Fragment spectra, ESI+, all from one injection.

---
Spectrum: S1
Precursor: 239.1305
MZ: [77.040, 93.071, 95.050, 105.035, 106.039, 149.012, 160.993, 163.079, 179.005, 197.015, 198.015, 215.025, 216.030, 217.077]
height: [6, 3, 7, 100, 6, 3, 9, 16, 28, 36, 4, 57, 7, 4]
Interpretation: Ion formula C13H19O4+; adduct and structure open. This scan alone may not settle the call. Some main peaks are unassigned, so the spectrum may be mixed. RT 356 s.

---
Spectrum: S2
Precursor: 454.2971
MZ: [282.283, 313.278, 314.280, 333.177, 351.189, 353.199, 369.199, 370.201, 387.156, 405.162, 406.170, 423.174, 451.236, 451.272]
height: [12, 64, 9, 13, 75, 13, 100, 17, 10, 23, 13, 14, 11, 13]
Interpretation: Ion formula C21H45NO7P+; adduct and structure open. This scan alone may not settle the call. Some main peaks are unassigned, so the spectrum may be mixed. RT 389 s.

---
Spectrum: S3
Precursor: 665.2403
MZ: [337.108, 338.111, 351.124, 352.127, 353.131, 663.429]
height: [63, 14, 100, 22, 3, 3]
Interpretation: Formula candidates: C39H37O10+ (91% of fragment height). RT 380 s.

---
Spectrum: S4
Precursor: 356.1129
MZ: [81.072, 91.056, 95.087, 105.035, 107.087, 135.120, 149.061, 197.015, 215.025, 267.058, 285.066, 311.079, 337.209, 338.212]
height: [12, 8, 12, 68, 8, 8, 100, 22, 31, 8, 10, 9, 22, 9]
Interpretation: By mass alone: 107.087 C8H11+, 95.087 C7H11+. RT 365 s.

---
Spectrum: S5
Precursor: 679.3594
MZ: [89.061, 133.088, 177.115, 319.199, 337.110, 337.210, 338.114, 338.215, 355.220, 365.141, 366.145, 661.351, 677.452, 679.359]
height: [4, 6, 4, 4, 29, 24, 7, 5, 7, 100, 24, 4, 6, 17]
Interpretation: Formula candidates: C38H51N2O9+ (90% of fragment height). RT 410 s.

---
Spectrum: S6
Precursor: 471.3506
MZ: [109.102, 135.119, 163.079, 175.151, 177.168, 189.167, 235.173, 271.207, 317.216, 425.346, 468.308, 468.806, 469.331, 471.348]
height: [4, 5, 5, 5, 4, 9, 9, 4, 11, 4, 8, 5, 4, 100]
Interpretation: Ion formula C30H47O4+; adduct and structure open. This scan alone may not settle the call. RT 410 s.

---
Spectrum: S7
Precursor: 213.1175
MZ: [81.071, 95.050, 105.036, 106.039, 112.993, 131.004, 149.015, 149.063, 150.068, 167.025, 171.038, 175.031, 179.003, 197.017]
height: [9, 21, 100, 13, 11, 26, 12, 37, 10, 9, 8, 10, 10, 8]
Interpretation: By mass alone: 81.071 C6H9+. RT 384 s.

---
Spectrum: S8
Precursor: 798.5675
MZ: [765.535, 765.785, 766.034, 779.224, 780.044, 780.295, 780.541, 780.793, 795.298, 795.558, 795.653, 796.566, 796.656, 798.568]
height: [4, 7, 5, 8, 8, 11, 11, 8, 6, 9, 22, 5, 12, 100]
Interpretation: No confident match or formula. RT 667 s.

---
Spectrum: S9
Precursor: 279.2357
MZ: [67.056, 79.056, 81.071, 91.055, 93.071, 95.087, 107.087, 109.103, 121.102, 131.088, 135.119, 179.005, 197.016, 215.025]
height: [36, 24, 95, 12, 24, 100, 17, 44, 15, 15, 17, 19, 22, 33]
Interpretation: Probably FA 18:3, C18H30O2, as [M+H]+. RT 393 s.
Fragment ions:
m/z 67.056 C5H7+
m/z 79.056 C6H7+
m/z 81.071 C6H9+
m/z 91.055 C7H7+
m/z 93.071 C7H9+
m/z 95.087 C7H11+
m/z 107.087 C8H11+
m/z 109.103 C8H13+
m/z 121.102 C9H13+

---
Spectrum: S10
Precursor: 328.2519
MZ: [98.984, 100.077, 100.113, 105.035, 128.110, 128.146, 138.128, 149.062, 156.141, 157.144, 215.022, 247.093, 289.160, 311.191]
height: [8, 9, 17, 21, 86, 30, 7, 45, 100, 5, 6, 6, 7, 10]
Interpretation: By mass alone: 100.113 C6H14N+, 100.077 C5H10NO+. RT 387 s.

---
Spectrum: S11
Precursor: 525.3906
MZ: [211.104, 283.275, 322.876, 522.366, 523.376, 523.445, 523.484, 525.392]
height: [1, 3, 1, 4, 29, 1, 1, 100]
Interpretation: Formula candidates: C29H53N2O6+ (76% of fragment height). RT 515 s.

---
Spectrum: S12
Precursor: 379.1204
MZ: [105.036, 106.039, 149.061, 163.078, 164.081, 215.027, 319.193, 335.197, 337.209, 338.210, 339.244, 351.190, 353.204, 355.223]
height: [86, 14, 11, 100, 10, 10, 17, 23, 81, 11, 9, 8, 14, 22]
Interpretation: Best ion formula, uncertain: C20H20NaO6+. This scan alone may not settle the call. Some main peaks are unassigned, so the spectrum may be mixed. RT 400 s.

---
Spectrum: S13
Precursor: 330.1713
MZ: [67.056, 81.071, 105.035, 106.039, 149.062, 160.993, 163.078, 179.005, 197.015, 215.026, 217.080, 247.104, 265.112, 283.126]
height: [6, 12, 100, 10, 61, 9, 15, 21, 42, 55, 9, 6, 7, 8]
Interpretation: By mass alone: 81.071 C6H9+, 67.056 C5H7+. RT 395 s.

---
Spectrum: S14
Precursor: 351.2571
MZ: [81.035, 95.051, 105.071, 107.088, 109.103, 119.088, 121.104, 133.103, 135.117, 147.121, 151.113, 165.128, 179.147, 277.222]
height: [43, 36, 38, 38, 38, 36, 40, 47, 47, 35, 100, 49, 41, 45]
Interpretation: By mass alone: 151.113 C10H15O+, 109.103 C8H13+, 81.035 C5H5O+. Formula candidates: C18H39O4S+ (68% of fragment height). RT 377 s.

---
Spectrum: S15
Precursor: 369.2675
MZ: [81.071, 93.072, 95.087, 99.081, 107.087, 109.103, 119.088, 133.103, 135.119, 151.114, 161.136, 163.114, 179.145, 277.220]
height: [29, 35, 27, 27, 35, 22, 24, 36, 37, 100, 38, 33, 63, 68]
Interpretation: Ion formula C21H37O5+; adduct and structure open. This scan alone may not settle the call. RT 379 s.

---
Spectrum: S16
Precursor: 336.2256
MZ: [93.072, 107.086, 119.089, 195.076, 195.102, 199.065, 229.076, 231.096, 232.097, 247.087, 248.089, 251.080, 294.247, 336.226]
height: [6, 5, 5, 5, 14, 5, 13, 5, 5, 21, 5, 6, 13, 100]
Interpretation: By mass alone: 93.072 C7H9+. RT 350 s.

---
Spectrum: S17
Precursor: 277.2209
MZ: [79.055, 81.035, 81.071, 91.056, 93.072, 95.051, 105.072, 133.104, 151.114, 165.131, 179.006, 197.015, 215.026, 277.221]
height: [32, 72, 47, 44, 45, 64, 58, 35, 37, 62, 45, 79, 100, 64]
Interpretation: By mass alone: 95.051 C6H7O+, 81.071 C6H9+, 81.035 C5H5O+. RT 408 s.

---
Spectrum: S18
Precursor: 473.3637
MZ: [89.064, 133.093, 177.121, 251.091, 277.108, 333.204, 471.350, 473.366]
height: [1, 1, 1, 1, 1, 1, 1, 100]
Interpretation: Best ion formula, uncertain: C30H49O4+. RT 442 s.

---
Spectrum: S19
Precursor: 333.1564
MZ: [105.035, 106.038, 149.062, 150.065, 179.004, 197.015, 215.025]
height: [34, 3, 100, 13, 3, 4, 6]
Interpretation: Formula candidates: C14H26N2O5P+ (81% of fragment height). RT 359 s.

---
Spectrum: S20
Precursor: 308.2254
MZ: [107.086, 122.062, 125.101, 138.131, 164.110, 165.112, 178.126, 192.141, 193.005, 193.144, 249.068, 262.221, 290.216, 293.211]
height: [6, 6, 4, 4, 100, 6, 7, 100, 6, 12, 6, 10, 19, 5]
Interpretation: Best ion formula, uncertain: C18H30NO3+. This scan alone may not settle the call. Some main peaks are unassigned, so the spectrum may be mixed. RT 377 s.

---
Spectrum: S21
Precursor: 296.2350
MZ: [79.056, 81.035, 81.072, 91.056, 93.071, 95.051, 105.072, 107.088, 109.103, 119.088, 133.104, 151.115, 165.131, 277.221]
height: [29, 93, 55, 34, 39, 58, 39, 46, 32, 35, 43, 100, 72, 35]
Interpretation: By mass alone: 95.051 C6H7O+, 93.071 C7H9+, 79.056 C6H7+. RT 408 s.

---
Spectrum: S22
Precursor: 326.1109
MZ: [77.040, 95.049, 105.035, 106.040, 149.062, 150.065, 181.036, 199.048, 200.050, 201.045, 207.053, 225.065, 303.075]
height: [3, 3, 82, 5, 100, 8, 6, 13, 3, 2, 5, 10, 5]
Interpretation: Formula candidates: C15H15F3N3O2+ (87% of fragment height). RT 359 s.

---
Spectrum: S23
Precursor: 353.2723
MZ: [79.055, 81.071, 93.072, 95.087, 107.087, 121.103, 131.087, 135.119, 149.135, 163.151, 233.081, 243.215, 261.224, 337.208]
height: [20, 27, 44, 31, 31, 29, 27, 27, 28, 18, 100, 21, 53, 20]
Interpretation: Best ion formula, uncertain: C21H37O4+. This scan alone may not settle the call. RT 372 s.
Fragment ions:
m/z 79.055 C6H7+
m/z 81.071 C6H9+
m/z 93.072 C7H9+
m/z 95.087 C7H11+
m/z 107.087 C8H11+
m/z 121.103 C9H13+
m/z 131.087 C10H11+
m/z 135.119 C10H15+
m/z 261.224 C18H29O+

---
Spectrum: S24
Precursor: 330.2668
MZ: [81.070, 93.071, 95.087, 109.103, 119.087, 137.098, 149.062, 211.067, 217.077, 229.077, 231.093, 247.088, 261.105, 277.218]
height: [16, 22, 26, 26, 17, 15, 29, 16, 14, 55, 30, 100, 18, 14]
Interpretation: Likely formula C18H32O4 ([M+NH4]+, ion C18H36NO4+). Some main peaks are unassigned, so the spectrum may be mixed. RT 349 s.

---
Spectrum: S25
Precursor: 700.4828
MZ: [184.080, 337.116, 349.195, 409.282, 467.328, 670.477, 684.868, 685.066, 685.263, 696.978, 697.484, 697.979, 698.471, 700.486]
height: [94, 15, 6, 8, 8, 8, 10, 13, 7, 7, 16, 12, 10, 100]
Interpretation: Best ion formula, uncertain: C36H72NNaO8P+. This scan alone may not settle the call. RT 525 s.

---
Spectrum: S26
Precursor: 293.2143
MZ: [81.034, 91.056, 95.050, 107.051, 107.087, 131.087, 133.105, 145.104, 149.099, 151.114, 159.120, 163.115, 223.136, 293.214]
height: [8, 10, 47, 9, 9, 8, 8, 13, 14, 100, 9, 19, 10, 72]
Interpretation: Ion formula C18H29O3+; adduct and structure open. This scan alone may not settle the call. RT 372 s.
Fragment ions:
m/z 81.034 C5H5O+
m/z 91.056 C7H7+
m/z 95.050 C6H7O+
m/z 107.051 C7H7O+
m/z 107.087 C8H11+
m/z 131.087 C10H11+
m/z 151.114 C10H15O+
m/z 293.214 C18H29O3+ precursor

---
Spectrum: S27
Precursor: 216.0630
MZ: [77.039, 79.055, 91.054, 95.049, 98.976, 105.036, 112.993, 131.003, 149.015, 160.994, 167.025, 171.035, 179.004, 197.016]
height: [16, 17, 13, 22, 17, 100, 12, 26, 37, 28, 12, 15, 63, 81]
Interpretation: Best ion formula, uncertain: C10H11NNaO3+. Some main peaks are unassigned, so the spectrum may be mixed. RT 369 s.

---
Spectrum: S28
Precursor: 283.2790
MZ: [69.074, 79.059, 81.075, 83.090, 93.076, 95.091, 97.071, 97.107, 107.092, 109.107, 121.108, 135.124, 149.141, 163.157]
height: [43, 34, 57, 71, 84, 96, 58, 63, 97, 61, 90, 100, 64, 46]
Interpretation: Unknown. RT 427 s.

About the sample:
Sample origin: Homo sapiens
MS platform: impact
Run details: material: Urine; method: C18 RP-UHPLC, positive mode, Bruker Maxis Impact
Data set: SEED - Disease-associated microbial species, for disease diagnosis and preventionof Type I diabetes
Tags: SEED Grants, GNPS, Metabolomics, Type 1 Diabetes
